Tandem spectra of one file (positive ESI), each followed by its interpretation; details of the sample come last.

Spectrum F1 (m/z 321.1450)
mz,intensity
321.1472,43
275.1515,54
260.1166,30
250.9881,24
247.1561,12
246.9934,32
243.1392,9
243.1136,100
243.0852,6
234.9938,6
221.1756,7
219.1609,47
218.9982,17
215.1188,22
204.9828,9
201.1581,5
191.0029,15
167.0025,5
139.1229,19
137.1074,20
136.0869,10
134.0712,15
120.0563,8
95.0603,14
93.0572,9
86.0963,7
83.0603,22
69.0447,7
Tentative composition C16H21N2O5+. Estimated probability 0.60. Elutes at 3.1 min.
Annotated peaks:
- 69.0447 C3H5N2+
- 83.0603 C4H7N2+
- 86.0963 C5H12N+
- 95.0603 C5H7N2+
- 137.1074 C8H13N2+
- 139.1229 C8H15N2+
- 219.1609 C14H21NO+•
- 243.1136 C14H15N2O2+ loss of C2H6O3
- 247.1561 C15H21NO2+•
- 321.1472 C16H21N2O5+ precursor

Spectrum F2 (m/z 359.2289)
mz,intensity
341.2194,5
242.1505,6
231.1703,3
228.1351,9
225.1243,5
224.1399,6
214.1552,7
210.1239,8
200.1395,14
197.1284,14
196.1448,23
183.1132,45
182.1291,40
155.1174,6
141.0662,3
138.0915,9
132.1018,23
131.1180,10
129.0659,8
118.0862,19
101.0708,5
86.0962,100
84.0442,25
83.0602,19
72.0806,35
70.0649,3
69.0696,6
[M+H]+ of C16H30N4O5; a weak lead is Gln-Val-Leu, CC(C)CC(NC(=O)C(NC(=O)C(N)CCC(N)=O)C(C)C)C(=O)O or something close to it. Estimated probability 0.51. Elutes at 3.1 min.
Annotated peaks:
- 69.0696 C5H9+
- 72.0806 C4H10N+
- 83.0602 C4H7N2+
- 84.0442 C4H6NO+
- 86.0962 C5H12N+
- 101.0708 C4H9N2O+
- 118.0862 C5H12NO2+
- 129.0659 C5H9N2O2+
- 131.1180 C6H15N2O+
- 132.1018 C6H14NO2+
- 138.0915 C8H12NO+
- 155.1174 C8H15N2O+
- 182.1291 C9H16N3O+
- 183.1132 C9H15N2O2+
- 196.1448 C10H18N3O+
- 197.1284 C10H17N2O2+
- 200.1395 C9H18N3O2+
- 210.1239 C10H16N3O2+
- 214.1552 C10H20N3O2+
- 224.1399 C11H18N3O2+
- 225.1243 C11H17N2O3+
- 228.1351 C10H18N3O3+
- 242.1505 C11H20N3O3+
- 341.2194 C16H29N4O4+ loss of H2O
Candidates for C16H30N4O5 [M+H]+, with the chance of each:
- Gln-Val-Leu, CC(C)CC(NC(=O)C(NC(=O)C(N)CCC(N)=O)C(C)C)C(=O)O 33%
- Gln-Val-Ile, CCC(C)C(NC(=O)C(NC(=O)C(N)CCC(N)=O)C(C)C)C(=O)O 12%
- not listed 55%

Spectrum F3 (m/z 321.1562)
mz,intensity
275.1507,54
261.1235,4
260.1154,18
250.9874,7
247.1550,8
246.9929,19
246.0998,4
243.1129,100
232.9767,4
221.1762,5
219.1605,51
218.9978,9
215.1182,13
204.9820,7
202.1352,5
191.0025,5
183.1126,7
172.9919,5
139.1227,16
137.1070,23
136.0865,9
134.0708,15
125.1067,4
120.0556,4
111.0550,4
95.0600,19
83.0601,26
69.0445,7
Ion C15H21N4O4+, likely [M+H]+ of C15H20N4O4; structure open. Estimated probability 0.73. Elutes at 3.1 min.
Annotated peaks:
- 69.0445 C3H5N2+
- 83.0601 C4H7N2+
- 95.0600 C5H7N2+
- 125.1067 C7H13N2+
- 134.0708 C7H8N3+
- 136.0865 C7H10N3+
- 137.1070 C8H13N2+
- 139.1227 C8H15N2+
- 183.1126 C9H15N2O2+
- 215.1182 C13H15N2O+
- 219.1605 C12H19N4+
- 221.1762 C12H21N4+ loss of C3O4
- 243.1129 C14H15N2O2+ loss of CH6N2O2
- 247.1550 C13H19N4O+ loss of C2H2O3
- 260.1154 C14H16N2O3+•
- 261.1235 C14H17N2O3+ loss of CH4N2O
- 275.1507 C14H19N4O2+ loss of CH2O2

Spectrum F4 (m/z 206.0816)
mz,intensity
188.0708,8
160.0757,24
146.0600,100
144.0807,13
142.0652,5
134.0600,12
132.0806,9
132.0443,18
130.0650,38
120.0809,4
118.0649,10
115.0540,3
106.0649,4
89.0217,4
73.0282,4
[M+H]+ of C11H11NO3; probably Indolelactic acid, O=C(O)C(O)Cc1c[nH]c2ccccc12 or a near isomer. Estimated probability 0.83. Elutes at 3.1 min.
Annotated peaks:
- 106.0649 C7H8N+
- 118.0649 C8H8N+ loss of C3H4O3
- 130.0650 C9H8N+ loss of C2H4O3
- 132.0443 C8H6NO+ loss of C3H6O2
- 132.0806 C9H10N+ loss of C2H2O3
- 134.0600 C8H8NO+ loss of C3H4O2
- 142.0652 C10H8N+ loss of CH2O2 + H2O
- 144.0807 C10H10N+ loss of CH2O3
- 146.0600 C9H8NO+ loss of C2H4O2
- 160.0757 C10H10NO+ loss of CH2O2
- 188.0708 C11H10NO2+ loss of H2O
Candidates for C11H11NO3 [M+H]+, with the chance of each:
- Indolelactic acid, O=C(O)C(O)Cc1c[nH]c2ccccc12 42%
- not listed 58%

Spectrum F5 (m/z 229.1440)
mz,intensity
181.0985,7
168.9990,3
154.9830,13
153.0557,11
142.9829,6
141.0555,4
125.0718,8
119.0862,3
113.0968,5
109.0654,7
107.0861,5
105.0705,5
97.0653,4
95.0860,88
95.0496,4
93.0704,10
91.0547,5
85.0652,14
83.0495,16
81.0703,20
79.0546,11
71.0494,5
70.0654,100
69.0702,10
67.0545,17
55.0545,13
Fragments with one fitting formula: 109.0654 C7H9O+, 107.0861 C8H11+, 95.0860 C7H11+, 93.0704 C7H9+, 85.0652 C5H9O+, 83.0495 C5H7O+, 81.0703 C6H9+, 79.0546 C6H7+, 70.0654 C4H8N+, 69.0702 C5H9+, 67.0545 C5H7+, 55.0545 C4H7+. Formula: undetermined. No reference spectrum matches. Elutes at 3.1 min.

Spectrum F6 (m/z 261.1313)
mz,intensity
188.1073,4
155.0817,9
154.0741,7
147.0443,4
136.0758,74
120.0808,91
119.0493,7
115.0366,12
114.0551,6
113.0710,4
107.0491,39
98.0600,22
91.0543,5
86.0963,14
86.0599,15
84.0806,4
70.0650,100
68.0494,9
Fragments with one fitting formula: 155.0817 C7H11N2O2+, 136.0758 C8H10NO+, 120.0808 C8H10N+, 114.0551 C5H8NO2+, 107.0491 C7H7O+, 98.0600 C5H8NO+, 91.0543 C7H7+, 86.0963 C5H12N+, 86.0599 C4H8NO+, 70.0650 C4H8N+, 68.0494 C4H6N+. Ranked ion formulas (unconfirmed): C8H17N6O4+ (score 0.13, explains 93%). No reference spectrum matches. Elutes at 3.1 min.

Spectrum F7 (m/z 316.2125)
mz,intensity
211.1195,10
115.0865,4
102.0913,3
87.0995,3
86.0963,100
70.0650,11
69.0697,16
Tentative composition C16H30NO5+. This scan alone may not settle the call. Estimated probability 0.72. Elutes at 3.1 min.
Annotated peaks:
- 69.0697 C5H9+
- 70.0650 C4H8N+
- 86.0963 C5H12N+

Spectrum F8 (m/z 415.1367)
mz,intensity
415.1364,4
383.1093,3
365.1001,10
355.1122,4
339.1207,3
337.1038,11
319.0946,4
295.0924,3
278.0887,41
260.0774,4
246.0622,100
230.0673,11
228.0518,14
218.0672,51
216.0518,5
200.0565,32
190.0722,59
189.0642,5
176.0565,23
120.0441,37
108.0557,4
Ranked ion formulas (unconfirmed): C18H27N2O5S2+ (score 0.11, explains 92%). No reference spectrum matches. Elutes at 3.1 min.

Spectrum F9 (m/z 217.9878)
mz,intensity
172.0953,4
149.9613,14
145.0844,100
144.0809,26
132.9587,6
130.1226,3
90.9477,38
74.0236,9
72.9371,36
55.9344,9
Formula: undetermined. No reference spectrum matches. Elutes at 3.1 min.

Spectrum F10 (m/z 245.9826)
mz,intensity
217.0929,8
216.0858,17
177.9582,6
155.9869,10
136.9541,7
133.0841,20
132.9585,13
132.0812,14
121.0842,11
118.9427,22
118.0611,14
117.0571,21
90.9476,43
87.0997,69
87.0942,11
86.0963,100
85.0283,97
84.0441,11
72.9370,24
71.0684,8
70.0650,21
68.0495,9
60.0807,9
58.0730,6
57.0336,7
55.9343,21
Formula: undetermined. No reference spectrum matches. Elutes at 3.1 min.

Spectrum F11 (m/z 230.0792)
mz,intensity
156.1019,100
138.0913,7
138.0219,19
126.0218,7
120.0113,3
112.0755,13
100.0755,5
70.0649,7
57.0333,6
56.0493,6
Fragments with one fitting formula: 138.0913 C8H12NO+, 112.0755 C6H10NO+, 70.0649 C4H8N+, 57.0333 C3H5O+, 56.0493 C3H6N+. Formula: undetermined. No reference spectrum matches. Elutes at 3.2 min.

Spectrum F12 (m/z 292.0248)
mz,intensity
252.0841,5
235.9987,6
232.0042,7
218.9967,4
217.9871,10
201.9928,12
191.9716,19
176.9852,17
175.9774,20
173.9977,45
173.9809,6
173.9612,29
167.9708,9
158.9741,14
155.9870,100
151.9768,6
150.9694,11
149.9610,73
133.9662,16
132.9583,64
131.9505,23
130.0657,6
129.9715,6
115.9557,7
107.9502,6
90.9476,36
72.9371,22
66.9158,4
Reads as inorganic or metal-containing ion. Estimated probability 0.65. Elutes at 3.2 min.

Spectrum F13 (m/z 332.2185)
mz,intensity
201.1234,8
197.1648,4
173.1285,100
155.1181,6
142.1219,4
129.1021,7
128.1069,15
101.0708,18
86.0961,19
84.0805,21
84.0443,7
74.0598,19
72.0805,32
Ion C15H30N3O5+, likely [M+H]+ of C15H29N3O5; structure open. Estimated probability 0.95. Elutes at 3.2 min.
Annotated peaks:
- 72.0805 C4H10N+
- 74.0598 C3H8NO+
- 84.0443 C4H6NO+
- 84.0805 C5H10N+
- 86.0961 C5H12N+
- 101.0708 C4H9N2O+
- 128.1069 C7H14NO+
- 129.1021 C6H13N2O+
- 155.1181 C8H15N2O+
- 173.1285 C8H17N2O2+
- 201.1234 C9H17N2O3+
Candidates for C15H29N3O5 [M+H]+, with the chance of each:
- Thr-Val-Leu, CC(C)CC(NC(=O)C(NC(=O)C(N)C(C)O)C(C)C)C(=O)O 20%
- Thr-Val-Ile, CCC(C)C(NC(=O)C(NC(=O)C(N)C(C)O)C(C)C)C(=O)O 14%
- not listed 66%

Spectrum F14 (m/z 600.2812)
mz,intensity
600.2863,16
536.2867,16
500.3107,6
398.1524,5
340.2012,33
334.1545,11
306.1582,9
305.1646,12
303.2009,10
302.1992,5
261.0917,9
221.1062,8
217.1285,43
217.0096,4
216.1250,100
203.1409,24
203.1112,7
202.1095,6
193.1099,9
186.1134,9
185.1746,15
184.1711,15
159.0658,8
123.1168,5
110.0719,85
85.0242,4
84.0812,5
Ion C28H38N7O8+, likely [M+H]+ of C28H37N7O8; structure open. This scan alone may not settle the call. Estimated probability 0.79. Elutes at 3.2 min.
Annotated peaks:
- 84.0812 C5H10N+
- 110.0719 C5H8N3+
- 123.1168 C9H15+
- 186.1134 C9H16NO3+
- 202.1095 C10H12N5+
- 203.1409 C12H17N3+•
- 216.1250 C11H14N5+
- 261.0917 C18H13O2+
- 305.1646 C20H21N2O+
- 334.1545 C20H20N3O2+
- 340.2012 C20H26N3O2+
Candidates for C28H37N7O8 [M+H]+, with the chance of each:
- N=C(N)NCCCC(NC(=O)C(N)CC(=O)O)C(=O)NC(Cc1ccc(O)cc1)C(=O)NC(Cc1ccccc1)C(=O)O (in silico) 18%
- not listed 82%

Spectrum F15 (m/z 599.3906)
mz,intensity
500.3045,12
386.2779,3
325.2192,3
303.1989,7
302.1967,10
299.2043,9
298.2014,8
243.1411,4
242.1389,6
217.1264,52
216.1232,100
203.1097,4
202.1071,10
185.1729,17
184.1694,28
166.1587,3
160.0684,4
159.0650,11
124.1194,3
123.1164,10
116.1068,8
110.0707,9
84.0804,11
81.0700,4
Fragments with one fitting formula: 123.1164 C9H15+, 116.1068 C6H14NO+, 110.0707 C5H8N3+, 84.0804 C5H10N+. Formula: undetermined. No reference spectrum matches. Elutes at 3.2 min.

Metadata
Organism: Streptomyces coelicolor
Acquired on: Orbitrap ID-X
Preparation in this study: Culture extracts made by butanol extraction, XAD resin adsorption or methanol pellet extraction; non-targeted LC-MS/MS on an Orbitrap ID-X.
Extract: butanol
Method: Orbitrap ID-X LC-MS/MS
Project: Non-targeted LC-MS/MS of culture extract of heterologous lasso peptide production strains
